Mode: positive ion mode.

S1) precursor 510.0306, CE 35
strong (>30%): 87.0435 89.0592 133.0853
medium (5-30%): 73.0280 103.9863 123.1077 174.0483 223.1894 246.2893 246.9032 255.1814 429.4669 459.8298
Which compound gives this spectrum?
Formula: undetermined. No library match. Observed at 2.0 min.

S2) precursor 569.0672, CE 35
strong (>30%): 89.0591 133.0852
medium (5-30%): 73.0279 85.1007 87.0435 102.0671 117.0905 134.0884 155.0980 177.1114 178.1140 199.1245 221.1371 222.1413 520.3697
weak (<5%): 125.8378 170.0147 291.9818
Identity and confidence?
Formula: undetermined. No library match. The spectrum may be mixed. Observed at 2.0 min.

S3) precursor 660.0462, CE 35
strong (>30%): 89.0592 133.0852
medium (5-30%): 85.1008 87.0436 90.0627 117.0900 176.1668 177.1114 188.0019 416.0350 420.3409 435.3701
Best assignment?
Formula: undetermined. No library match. Observed at 2.0 min.

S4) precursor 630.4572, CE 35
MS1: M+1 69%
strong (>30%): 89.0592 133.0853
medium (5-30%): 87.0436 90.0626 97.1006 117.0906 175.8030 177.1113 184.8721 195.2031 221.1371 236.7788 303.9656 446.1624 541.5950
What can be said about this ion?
Ranked ion formulas (unconfirmed): C34H64NO9+ (62% of fragment height). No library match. Observed at 2.0 min.

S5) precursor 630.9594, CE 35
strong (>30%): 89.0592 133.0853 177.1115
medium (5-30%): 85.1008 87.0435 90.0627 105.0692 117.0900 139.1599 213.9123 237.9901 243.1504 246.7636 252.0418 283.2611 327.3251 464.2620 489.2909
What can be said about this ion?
Formula: undetermined. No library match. Observed at 2.0 min.

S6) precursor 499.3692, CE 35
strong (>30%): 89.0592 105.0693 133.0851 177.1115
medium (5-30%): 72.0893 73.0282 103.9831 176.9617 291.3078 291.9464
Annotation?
Formula: undetermined. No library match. Observed at 2.0 min.

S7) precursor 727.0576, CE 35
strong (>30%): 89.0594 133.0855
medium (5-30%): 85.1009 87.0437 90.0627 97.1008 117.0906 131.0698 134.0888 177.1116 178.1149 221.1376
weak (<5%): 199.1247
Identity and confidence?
Formula: undetermined. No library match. Observed at 2.0 min.

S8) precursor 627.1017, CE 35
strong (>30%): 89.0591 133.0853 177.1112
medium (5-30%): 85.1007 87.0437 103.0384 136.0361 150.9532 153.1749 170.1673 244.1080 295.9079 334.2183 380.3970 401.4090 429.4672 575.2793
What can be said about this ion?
Formula: undetermined. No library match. The spectrum may be mixed. Observed at 2.1 min.

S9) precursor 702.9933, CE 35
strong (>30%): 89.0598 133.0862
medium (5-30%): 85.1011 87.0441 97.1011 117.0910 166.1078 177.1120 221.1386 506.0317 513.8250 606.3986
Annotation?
Formula: undetermined. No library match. The spectrum may be mixed. Observed at 2.1 min.

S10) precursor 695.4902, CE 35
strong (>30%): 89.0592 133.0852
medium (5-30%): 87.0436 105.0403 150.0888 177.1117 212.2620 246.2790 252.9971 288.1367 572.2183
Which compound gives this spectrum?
Formula: undetermined. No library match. Observed at 2.1 min.

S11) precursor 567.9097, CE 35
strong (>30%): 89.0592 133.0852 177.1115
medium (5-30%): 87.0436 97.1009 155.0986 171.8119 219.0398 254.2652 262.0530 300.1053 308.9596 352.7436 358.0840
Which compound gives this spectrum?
Formula: undetermined. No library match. Observed at 2.1 min.

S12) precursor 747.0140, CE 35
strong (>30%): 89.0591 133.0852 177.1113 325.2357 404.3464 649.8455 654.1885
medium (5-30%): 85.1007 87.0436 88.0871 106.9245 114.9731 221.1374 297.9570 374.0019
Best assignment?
Formula: undetermined. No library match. Observed at 2.1 min.

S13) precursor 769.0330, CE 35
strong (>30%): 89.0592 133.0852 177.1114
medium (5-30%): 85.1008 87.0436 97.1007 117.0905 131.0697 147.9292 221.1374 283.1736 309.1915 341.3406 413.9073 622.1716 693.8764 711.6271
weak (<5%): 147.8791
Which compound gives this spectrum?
Formula: undetermined. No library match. Observed at 2.1 min.

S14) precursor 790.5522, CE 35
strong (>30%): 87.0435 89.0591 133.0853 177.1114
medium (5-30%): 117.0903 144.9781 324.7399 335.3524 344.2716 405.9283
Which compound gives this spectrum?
Formula: undetermined. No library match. Observed at 2.1 min.

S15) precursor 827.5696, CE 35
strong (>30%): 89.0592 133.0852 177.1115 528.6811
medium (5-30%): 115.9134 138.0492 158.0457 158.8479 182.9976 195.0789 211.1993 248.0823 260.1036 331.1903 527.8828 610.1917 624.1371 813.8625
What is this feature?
Formula: undetermined. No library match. Observed at 2.1 min.

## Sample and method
Source: Homo sapiens
Mass spectrometer: Obitrap ID-X Tribrid
Study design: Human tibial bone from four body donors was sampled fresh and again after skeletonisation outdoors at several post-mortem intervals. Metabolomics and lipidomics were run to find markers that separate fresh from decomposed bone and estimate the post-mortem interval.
Method: HILIC, positive ESI, metabolomics
Time: 2-10 days (fresh, pre-placement)
Clinical group: deceased body donor
Material: tibial bone
Decomposition stage: Fresh
Project: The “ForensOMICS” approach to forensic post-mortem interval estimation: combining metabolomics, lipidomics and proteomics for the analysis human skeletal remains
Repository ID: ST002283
